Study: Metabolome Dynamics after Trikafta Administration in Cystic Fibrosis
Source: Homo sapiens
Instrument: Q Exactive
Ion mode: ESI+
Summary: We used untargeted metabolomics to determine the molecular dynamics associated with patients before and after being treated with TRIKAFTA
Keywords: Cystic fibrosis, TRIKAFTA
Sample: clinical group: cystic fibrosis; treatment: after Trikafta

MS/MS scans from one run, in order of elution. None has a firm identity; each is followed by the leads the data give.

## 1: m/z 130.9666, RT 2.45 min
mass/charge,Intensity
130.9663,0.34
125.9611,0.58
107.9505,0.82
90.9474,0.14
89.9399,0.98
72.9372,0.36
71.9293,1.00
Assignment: Reads as inorganic or metal-containing ion.

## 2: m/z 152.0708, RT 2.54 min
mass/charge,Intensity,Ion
152.0703,0.95,C8H10NO2+ precursor
134.0600,0.08,C8H8NO+ loss of H2O
110.0601,1.00,C6H8NO+ loss of C2H2O
107.5628,0.06,
64.6324,0.05,
Assignment: Likely Acetaminophen, CC(=O)Nc1ccc(O)cc1 (C8H9NO2, [M+H]+).
Structure candidates for C8H9NO2 [M+H]+, most likely first: Acetaminophen, CC(=O)Nc1ccc(O)cc1 75%; other 25%

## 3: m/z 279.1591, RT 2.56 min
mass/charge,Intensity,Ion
149.0234,1.00,C8H5O3+
136.0759,0.10,
116.0709,0.12,
70.0652,0.04,
Assignment: Likely Dibutyl phthalate, CCCCOC(=O)c1ccccc1C(=O)OCCCC or a close isomer (C16H22O4, [M+H]+). Class: Benzene and substituted derivatives.
Structure candidates for C16H22O4 [M+H]+, most likely first: Dibutyl phthalate, CCCCOC(=O)c1ccccc1C(=O)OCCCC 74%; Diisobutyl phthalate, CC(C)COC(=O)c1ccccc1C(=O)OCC(C)C 6%; other 20%

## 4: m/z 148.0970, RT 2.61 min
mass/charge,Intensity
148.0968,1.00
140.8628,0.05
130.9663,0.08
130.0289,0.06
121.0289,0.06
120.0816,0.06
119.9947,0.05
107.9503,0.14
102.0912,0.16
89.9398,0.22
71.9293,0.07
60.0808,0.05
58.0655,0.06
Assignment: Composition C6H14NO3+; not identified further.

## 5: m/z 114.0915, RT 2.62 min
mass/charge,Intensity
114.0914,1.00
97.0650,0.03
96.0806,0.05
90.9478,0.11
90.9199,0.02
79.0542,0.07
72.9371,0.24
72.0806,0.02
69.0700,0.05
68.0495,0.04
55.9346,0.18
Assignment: C6H12NO+; most likely C6H11NO as [M+H]+. No structure assigned.

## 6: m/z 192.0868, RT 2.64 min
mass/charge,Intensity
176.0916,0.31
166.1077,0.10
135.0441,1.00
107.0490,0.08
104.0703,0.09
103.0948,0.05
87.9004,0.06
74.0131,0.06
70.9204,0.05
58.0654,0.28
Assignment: Small ions: 104.0703 C4H10NO2+, 58.0654 C3H8N+.

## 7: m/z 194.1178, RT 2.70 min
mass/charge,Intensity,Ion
194.1175,1.00,C11H16NO2+ precursor
188.9259,0.07,
176.0919,0.27,
166.1071,0.09,
135.0441,0.97,C8H7O2+ loss of C3H9N
107.0492,0.14,C7H7O+ loss of C4H9NO
104.0704,0.08,C4H10NO2+ loss of C7H6
58.0679,0.05,
58.0654,0.29,C3H8N+
Assignment: [M]+ of C11H16NO2; best candidate, uncertain: (4-carboxyphenyl)methyl-trimethylazanium, C[N+](C)(C)Cc1ccc(C(=O)O)cc1.
Structure candidates for C11H16NO2 [M]+, most likely first: (4-carboxyphenyl)methyl-trimethylazanium, C[N+](C)(C)Cc1ccc(C(=O)O)cc1 55%; (3-carboxyphenyl)methyl-trimethylazanium, C[N+](C)(C)Cc1cccc(C(=O)O)c1 6%; other 39%

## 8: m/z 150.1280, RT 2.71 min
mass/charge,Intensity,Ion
150.1276,0.11,C10H16N+ precursor
119.0855,0.28,C9H11+ loss of CH5N
91.0542,1.00,C7H7+ loss of C3H9N
Assignment: Composition C10H16N+; not identified further. Class: Benzene and substituted derivatives.

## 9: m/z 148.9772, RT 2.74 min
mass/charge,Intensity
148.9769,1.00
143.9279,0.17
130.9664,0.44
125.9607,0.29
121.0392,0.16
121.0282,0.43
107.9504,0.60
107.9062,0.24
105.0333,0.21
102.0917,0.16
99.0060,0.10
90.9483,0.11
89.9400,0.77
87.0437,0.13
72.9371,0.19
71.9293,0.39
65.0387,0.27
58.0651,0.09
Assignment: Reads as inorganic or metal-containing ion.

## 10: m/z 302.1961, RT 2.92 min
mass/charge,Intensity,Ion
302.1956,0.68,C15H28NO5+ precursor
255.0508,0.05,
123.1168,0.16,C9H15+
102.8665,0.04,
102.0914,1.00,C5H12NO+
84.0808,0.07,C5H10N+
81.0698,0.17,C6H9+
Assignment: [M+H]+ of C15H27NO5; best candidate, uncertain: CC1(C)CC(OC(=O)CCC(=O)O)CC(C)(C)N1CCO.
Structure candidates for C15H27NO5 [M+H]+, most likely first: CC1(C)CC(OC(=O)CCC(=O)O)CC(C)(C)N1CCO 64%; CC1(C)CC(O)CC(C)(C)N1CCOC(=O)CCC(=O)O 5%; CCON1C(C)(C)CC(OC(=O)CCC(=O)O)CC1(C)C 4%; CC(O)N1C(C)(C)CC(OC(=O)CCC(=O)O)CC1(C)C 3%; other 24%

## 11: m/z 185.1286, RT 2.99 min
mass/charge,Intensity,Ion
185.1281,0.21,C9H17N2O2+ precursor
161.9699,0.07,
157.9720,0.06,
143.1179,0.10,C7H15N2O+ loss of C2H2O
126.0913,1.00,C7H12NO+ loss of C2H5NO
125.1073,0.16,C7H13N2+ loss of C2H4O2
125.0980,0.06,
117.9795,0.36,
116.9719,0.33,
115.9634,0.07,
114.9563,0.10,
100.0754,0.06,C5H10NO+ loss of C4H7NO
98.0601,0.16,C5H8NO+ loss of C4H9NO
69.0889,0.05,
67.9306,0.05,
58.9427,0.07,
Assignment: [M+H]+ of C9H16N2O2; best candidate, uncertain: N-[3-(2-oxopyrrolidin-1-yl)propyl]acetamide, CC(=O)NCCCN1CCCC1=O.
Structure candidates for C9H16N2O2 [M+H]+, most likely first: N-[3-(2-oxopyrrolidin-1-yl)propyl]acetamide, CC(=O)NCCCN1CCCC1=O 66%; other 34%

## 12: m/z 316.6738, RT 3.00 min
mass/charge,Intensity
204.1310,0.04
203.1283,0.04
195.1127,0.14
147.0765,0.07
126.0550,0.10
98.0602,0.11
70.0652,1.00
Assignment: Small ions: 98.0602 C5H8NO+, 70.0652 C4H8N+. Commonly read as 70.0652 (proline immonium), though other structures fit.

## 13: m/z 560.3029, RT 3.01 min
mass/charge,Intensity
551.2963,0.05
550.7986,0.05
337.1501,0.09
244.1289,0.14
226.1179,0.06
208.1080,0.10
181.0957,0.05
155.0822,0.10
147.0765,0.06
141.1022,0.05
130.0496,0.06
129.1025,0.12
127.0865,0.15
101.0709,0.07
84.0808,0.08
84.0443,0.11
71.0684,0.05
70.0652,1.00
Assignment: Small ions: 147.0765 C5H11N2O3+, 130.0496 C5H8NO3+, 129.1025 C6H13N2O+, 127.0865 C6H11N2O+, 101.0709 C4H9N2O+, 84.0808 C5H10N+, 84.0443 C4H6NO+, 70.0652 C4H8N+. Commonly read as 70.0652 (proline immonium), though other structures fit.

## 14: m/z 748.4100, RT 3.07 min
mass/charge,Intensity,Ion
748.4100,0.79,C33H54N11O9+ precursor
615.2177,0.06,
408.2350,0.05,
341.1805,0.10,
244.1293,0.20,C10H18N3O4+
201.0127,0.06,
155.8307,0.06,
155.0813,0.22,C7H11N2O2+
151.1224,0.05,C9H15N2+
127.0866,0.30,C6H11N2O+
126.0543,0.07,C6H8NO2+
112.0868,0.12,C5H10N3+
72.0631,0.06,
70.0652,1.00,C4H8N+
Assignment: C33H54N11O9+; most likely C33H53N11O9 as [M+H]+. No structure assigned. Class: Polypeptides.
Structure candidates for C33H53N11O9 [M+H]+, most likely first: NCC(=O)N1CCCC1C(=O)N1CCCC1C(=O)NC(CCCN=C(N)N)C(=O)N1CCCC1C(=O)N1CCCC1C(=O)NC(CCC(N)=O)C(=O)O (in silico) 17%; other 83%

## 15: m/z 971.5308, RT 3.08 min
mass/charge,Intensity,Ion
971.5251,0.23,C45H71N12O12+ precursor
380.2298,0.09,
349.1869,0.04,
283.1765,0.07,C13H23N4O3+
252.1353,0.10,C14H20O4+•
244.1292,0.06,C10H18N3O4+
195.1124,0.09,C10H15N2O2+
186.1237,0.08,C8H16N3O2+
167.1174,0.06,C9H15N2O+
155.0816,0.33,C7H11N2O2+
129.1022,0.19,C6H13N2O+
127.0866,0.44,C6H11N2O+
126.0550,0.14,C6H8NO2+
98.0600,0.20,C5H8NO+
70.0652,1.00,C4H8N+
Assignment: Best ion formula, uncertain: C45H71N12O12+. Class: Polypeptides.
Structure candidates for C45H70N12O12 [M+H]+, most likely first: NCCCCC(NC(=O)CNC(=O)C1CCCN1C(=O)C1CCCN1C(=O)C1CCCN1C(=O)C1CCCN1C(=O)C1CCCN1C(=O)CN)C(=O)N1CCCC1C(=O)NC(CCC(N)=O)C(=O)O (in silico) 11%; other 89%
